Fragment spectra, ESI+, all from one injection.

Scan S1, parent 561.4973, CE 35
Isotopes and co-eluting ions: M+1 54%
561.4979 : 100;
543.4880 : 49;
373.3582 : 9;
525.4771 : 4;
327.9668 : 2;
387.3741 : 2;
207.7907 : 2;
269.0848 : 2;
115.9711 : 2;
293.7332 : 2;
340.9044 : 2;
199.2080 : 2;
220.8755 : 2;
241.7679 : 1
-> Ion formula probably C35H65N2O3+. Eluted at 153 s.
Fragment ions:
  561.4979 = C35H65N2O3+ (precursor)
  543.4880 = C35H63N2O2+
  525.4771 = C35H61N2O+
Candidates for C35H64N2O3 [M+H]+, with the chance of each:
  CCCCCCCCCCCCC(O)C1CCC(C(O)CCCCCCCCCCCCCc2ncccn2)O1 (in silico) 0.10
  CCCCCCCCCCCCCC(O)C1CCC(C(O)CCCCCCCCCCCCc2ncccn2)O1 (in silico) 0.03
  something else 0.87

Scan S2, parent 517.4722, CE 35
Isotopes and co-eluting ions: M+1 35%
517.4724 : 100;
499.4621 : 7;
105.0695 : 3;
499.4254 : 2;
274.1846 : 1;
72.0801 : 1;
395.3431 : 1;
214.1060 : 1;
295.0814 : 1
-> Precursor loses H2O to 499.4621. Ranked ion formulas (unconfirmed): C33H61N2O2+, score 0.95. If right, neutral C33H60N2O2, [M+H]+. If C33H61N2O2+: peaks explained: 499.4621 C33H59N2O+, 105.0695 C8H9+, 72.0801 C4H10N+. Eluted at 163 s.

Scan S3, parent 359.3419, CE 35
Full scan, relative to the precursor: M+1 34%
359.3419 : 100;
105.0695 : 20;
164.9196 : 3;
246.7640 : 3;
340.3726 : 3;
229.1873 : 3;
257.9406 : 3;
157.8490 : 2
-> Ion formula probably C24H43N2+. A better scan would help confirm this. Eluted at 158 s.
Fragment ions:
  359.3419 = C24H43N2+ (precursor)
  105.0695 = C8H9+
Candidates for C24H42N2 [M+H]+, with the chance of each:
  1-[(4-methylphenyl)methyl]-4-(10-methylundecyl)piperazine, Cc1ccc(CN2CCN(CCCCCCCCCC(C)C)CC2)cc1 0.18
  Feclemine, CCN(CC)CC(CN(CC)CC)C(c1ccccc1)C1CCCCC1 0.03
  something else 0.79

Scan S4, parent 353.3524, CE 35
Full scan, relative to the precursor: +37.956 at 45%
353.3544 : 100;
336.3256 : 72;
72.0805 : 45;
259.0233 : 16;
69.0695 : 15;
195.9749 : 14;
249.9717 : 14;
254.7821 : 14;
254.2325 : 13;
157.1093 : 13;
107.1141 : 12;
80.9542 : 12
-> Precursor loses NH3 to 336.3256. Ranked ion formulas (unconfirmed): C22H45N2O+, score 0.80. If right, neutral C22H44N2O, [M+H]+. If C22H45N2O+: main product ions: 336.3256 C22H42NO+, 72.0805 C4H10N+, 69.0695 C5H9+. Eluted at 153 s.

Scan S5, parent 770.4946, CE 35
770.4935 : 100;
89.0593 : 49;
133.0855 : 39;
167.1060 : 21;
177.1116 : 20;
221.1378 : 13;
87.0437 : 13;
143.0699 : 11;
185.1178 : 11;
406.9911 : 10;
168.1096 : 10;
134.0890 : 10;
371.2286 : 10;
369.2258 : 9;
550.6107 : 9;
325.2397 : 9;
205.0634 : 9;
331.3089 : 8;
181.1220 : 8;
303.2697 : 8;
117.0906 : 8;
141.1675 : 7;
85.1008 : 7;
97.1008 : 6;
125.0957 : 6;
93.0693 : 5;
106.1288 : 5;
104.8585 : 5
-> Ion formula probably C41H70NO12+. What was isolated is the M+2 isotope of that ion. The spectrum may be mixed. Eluted at 152 s.

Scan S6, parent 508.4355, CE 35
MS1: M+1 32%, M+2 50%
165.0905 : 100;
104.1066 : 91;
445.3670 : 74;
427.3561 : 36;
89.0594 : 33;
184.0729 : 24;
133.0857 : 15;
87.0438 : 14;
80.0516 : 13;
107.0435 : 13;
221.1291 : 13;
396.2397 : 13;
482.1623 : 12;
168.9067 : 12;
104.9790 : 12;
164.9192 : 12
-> Ion formula probably C31H58NO4+. Eluted at 162 s.
Fragment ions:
  445.3670 = C29H49O3+
  427.3561 = C29H47O2+
  184.0729 = C9H12O4+•
  165.0905 = C10H13O2+
  87.0438 = C4H7O2+

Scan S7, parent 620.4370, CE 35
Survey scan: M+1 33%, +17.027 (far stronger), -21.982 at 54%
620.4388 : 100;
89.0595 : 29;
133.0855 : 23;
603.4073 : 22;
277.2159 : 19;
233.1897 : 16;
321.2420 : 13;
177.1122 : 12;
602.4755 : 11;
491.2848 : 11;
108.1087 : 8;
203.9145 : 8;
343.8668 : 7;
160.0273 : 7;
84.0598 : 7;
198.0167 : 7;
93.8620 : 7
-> By mass alone: 89.0595 C4H9O2+. Possible markers: 89.0595 (polyethylene glycol unit). Eluted at 161 s.

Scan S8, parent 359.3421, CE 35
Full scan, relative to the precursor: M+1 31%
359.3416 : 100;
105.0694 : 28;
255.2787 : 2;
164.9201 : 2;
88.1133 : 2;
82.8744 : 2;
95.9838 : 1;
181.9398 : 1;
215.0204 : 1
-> Ion formula probably C24H43N2+. A better scan would help confirm this. Eluted at 152 s.
Fragment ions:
  359.3416 = C24H43N2+ (precursor)
  255.2787 = C16H35N2+
  105.0694 = C8H9+
Candidates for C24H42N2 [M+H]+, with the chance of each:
  1-[(4-methylphenyl)methyl]-4-(10-methylundecyl)piperazine, Cc1ccc(CN2CCN(CCCCCCCCCC(C)C)CC2)cc1 0.18
  Feclemine, CCN(CC)CC(CN(CC)CC)C(c1ccccc1)C1CCCCC1 0.03
  something else 0.79

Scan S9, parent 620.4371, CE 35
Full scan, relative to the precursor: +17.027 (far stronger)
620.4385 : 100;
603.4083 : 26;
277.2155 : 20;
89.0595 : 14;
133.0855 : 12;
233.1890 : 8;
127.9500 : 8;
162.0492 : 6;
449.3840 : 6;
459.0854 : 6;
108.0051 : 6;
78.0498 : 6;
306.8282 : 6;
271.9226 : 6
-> Likely formula C32H58O10 ([M+NH4]+, ion C32H62NO10+). A better scan would help confirm this. Eluted at 155 s.
Fragment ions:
  620.4385 = C32H62NO10+ (precursor)
  603.4083 = C32H59O10+
  449.3840 = C25H53O6+
  277.2155 = C18H29O2+
  233.1890 = C16H25O+
  89.0595 = C4H9O2+
Candidates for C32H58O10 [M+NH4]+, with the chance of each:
  Igepal CA, CC(C)(C)CC(C)(C)c1ccc(OCCOCCOCCOCCOCCOCCOCCOCCOCCO)cc1 0.39
  CCCCCCCCc1ccc(OCCOCCOCCOCCOCCOCCOCCOCCOCCO)cc1 0.14
  CCCCCCCCc1ccccc1OCCOCCOCCOCCOCCOCCOCCOCCOCCO 0.03
  something else 0.44

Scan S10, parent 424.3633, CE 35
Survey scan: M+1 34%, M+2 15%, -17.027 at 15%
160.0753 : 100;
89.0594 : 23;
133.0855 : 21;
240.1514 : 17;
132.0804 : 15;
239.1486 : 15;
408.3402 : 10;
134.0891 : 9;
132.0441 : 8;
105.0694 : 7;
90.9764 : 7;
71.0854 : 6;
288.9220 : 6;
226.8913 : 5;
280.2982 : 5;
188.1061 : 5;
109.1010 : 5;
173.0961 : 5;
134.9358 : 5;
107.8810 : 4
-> Ion formula probably C22H50NO6+. A better scan would help confirm this. Eluted at 153 s.

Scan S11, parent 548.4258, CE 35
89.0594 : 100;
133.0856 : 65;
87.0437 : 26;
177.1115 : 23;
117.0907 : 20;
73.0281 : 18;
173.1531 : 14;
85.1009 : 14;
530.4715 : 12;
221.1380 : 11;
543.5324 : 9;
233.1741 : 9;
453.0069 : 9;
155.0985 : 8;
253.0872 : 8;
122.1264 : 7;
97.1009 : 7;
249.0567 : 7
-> By mass alone: 173.1531 C10H21O2+, 117.0907 C6H13O2+, 97.1009 C7H13+, 89.0594 C4H9O2+, 87.0437 C4H7O2+, 85.1009 C6H13+, 73.0281 C3H5O2+. Possible markers: 89.0594 (polyethylene glycol unit). Ranked ion formulas (unconfirmed): C28H58N3O7+, score 0.11. The spectrum may be mixed. Eluted at 153 s.

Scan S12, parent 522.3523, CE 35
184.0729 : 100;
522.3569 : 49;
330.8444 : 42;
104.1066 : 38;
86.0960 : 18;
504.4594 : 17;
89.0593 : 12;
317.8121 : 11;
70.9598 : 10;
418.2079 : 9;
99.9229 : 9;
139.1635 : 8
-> Composition C26H53NO7P+; not identified further. Likely class: Glycerophospholipids. A better scan would help confirm this. The spectrum may be mixed. Eluted at 152 s.
Fragment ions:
  522.3569 = C26H53NO7P+ (precursor)
  184.0729 = C5H15NO4P+
  104.1066 = C5H14NO+
  86.0960 = C5H12N+

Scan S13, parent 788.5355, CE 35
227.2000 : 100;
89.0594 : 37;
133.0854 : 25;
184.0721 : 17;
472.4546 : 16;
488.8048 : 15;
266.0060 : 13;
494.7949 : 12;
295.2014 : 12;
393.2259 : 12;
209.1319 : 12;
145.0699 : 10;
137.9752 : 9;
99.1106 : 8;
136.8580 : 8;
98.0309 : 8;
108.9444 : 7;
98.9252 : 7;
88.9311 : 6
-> Composition C38H78NO15+; not identified further. A better scan would help confirm this. The spectrum may be mixed. Eluted at 159 s.
Fragment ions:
  393.2259 = C22H33O6+
  227.2000 = C14H27O2+
  209.1319 = C16H17+
  184.0721 = C9H12O4+•
  89.0594 = C4H9O2+
Candidates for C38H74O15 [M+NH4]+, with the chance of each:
  CCCCCCCCCCCC(=O)OCCOCCOCCOCCOCCOCCOCCOCCOCCOCCOCCOCCOC(C)=O 0.10
  CCCCCCCCCCCC(=O)OCCOCCOCCOCCOCCOCCOCCOCCOCCOCCOCCOCCC(=O)OC 0.05
  something else 0.85

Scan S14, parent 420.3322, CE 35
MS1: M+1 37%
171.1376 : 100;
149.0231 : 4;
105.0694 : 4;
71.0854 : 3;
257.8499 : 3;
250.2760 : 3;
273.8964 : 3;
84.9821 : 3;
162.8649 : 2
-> [M+NH4]+ of C22H42O6; best candidate, uncertain: Triethylene glycol bis(2-ethylhexanoate), CCCCC(CC)C(=O)OCCOCCOCCOC(=O)C(CC)CCCC. Eluted at 157 s.
Fragment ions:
  171.1376 = C10H19O2+
Candidates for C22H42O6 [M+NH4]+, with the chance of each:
  Triethylene glycol bis(2-ethylhexanoate), CCCCC(CC)C(=O)OCCOCCOCCOC(=O)C(CC)CCCC 0.59
  something else 0.41

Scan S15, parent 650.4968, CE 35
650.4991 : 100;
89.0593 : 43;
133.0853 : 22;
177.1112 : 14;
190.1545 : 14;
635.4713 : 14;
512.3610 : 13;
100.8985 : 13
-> Ion formula probably C38H68NO7+. Eluted at 160 s.
Fragment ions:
  650.4991 = C38H68NO7+ (precursor)
  635.4713 = C37H65NO7+•

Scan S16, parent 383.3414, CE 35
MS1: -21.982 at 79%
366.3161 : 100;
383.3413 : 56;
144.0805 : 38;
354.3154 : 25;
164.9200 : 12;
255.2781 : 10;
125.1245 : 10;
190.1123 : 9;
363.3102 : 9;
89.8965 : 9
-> Likely formula C26H42N2 ([M+H]+, ion C26H43N2+). Eluted at 155 s.

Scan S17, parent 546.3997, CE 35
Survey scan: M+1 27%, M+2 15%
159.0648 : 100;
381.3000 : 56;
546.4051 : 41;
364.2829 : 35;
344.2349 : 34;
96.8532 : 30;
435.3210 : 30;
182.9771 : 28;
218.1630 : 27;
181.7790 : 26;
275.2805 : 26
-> Ion formula probably C29H56NO8+. A better scan would help confirm this. Eluted at 161 s.

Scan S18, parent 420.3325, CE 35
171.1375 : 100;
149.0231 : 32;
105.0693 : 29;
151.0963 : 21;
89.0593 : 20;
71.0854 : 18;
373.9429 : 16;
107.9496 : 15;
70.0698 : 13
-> Ion formula probably C22H46NO6+. A better scan would help confirm this. Eluted at 160 s.
Fragment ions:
  171.1375 = C10H19O2+
  151.0963 = C6H15O4+
  105.0693 = C8H9+
  71.0854 = C5H11+

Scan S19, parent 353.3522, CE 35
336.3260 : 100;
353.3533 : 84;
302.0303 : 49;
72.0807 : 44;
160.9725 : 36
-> A weak lead: FA 18:1 amide of putrescine, C22H44N2O, [M+H]+. Eluted at 160 s.
Fragment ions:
  353.3533 = C22H45N2O+ (precursor)
  336.3260 = C22H42NO+
  72.0807 = C4H10N+

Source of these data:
Source: Homo sapiens
Mass spectrometer: Obitrap ID-X Tribrid
Method: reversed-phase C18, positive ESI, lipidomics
Clinical group: deceased body donor
Material: tibial bone
Decomposition stage: Skeletonised
Time: 219 days post-mortem
Title: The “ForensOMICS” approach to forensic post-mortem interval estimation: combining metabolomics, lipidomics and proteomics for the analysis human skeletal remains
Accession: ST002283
